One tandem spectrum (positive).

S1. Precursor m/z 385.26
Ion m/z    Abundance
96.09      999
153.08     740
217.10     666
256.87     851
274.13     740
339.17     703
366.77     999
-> [M]+ of C27H33N2; best candidate, uncertain: Brilliant Green Cation, CCN(CC)c1ccc(C(=C2C=CC(=[N+](CC)CC)C=C2)c2ccccc2)cc1. Elutes at 936 s.

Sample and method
Source given for the study: cover crops
Preparation in this study: Root exudates analyzed by UPLC coupled to Xevo G2-XS Q-TOF mass spectrometer in fast DDA mode.
Material: root exudate
Data set: CoverCrop RootExudates LCMS/MS DDA
Accession: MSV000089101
